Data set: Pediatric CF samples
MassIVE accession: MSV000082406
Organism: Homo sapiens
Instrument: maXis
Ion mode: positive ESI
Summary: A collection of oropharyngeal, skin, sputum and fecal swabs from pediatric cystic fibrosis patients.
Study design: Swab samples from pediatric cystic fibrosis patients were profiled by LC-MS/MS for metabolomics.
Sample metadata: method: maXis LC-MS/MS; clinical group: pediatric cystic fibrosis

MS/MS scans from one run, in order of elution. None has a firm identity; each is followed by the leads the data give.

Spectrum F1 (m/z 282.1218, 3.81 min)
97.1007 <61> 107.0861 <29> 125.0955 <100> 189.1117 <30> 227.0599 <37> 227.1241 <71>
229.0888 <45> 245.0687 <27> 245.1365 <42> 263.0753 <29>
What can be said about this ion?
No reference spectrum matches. No formula scored well. Small ions: 107.0861 C8H11+, 97.1007 C7H13+.

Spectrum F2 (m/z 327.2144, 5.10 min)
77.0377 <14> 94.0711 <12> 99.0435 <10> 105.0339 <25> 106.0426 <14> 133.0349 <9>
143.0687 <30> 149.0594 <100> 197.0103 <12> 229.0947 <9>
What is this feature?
Tentative composition C18H31O5+. The call may need more than this one scan. Estimated probability 0.59.
Peak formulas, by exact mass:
  149.0594: C9H9O2+
  105.0339: C7H5O+
  99.0435: C5H7O2+
  77.0377: C6H5+

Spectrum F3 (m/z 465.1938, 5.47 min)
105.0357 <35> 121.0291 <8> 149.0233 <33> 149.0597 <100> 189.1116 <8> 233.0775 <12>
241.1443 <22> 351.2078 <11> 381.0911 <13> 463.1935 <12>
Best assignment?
Ion formula C23H30NO9+; adduct and structure open. Likely class: Benzene and substituted derivatives. What was isolated is the M+1 isotope of that ion. Estimated probability 0.94.

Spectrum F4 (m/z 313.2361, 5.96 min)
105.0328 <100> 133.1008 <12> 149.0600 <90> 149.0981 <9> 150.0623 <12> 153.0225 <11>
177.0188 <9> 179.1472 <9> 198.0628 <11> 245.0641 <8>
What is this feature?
Ion C18H33O4+, likely [M+H]+ of C18H32O4; structure open. Estimated probability 0.70.
Peak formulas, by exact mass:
  149.0600: C9H9O2+
  133.1008: C10H13+
  105.0328: C7H5O+

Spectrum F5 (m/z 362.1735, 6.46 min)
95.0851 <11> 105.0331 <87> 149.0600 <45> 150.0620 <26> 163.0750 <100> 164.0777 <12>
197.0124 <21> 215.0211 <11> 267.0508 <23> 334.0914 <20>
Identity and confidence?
Tentative composition C23H24NO3+. Estimated probability 0.80.
Peak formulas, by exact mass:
  163.0750: C10H11O2+
  149.0600: C9H9O2+
  105.0331: C7H5O+
  95.0851: C7H11+

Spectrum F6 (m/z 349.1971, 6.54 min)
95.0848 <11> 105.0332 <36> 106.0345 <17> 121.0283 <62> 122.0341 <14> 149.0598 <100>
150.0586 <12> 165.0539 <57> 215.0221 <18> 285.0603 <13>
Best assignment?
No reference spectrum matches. No formula scored well. Small ions: 95.0848 C7H11+.

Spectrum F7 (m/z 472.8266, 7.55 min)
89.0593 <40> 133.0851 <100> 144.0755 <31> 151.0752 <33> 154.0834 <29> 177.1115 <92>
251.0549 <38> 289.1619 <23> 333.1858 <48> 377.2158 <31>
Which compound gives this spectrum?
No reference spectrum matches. No formula scored well. Small ions: 144.0755 C5H10N3O2+, 89.0593 C4H9O2+. Possible markers: 89.0593 (polyethylene glycol unit).

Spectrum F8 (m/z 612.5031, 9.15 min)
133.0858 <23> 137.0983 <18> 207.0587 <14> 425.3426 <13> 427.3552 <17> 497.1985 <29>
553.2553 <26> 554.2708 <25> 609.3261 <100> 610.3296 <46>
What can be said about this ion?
Tentative composition C32H70NO9+. Much of the strong signal is not assigned to this ion.
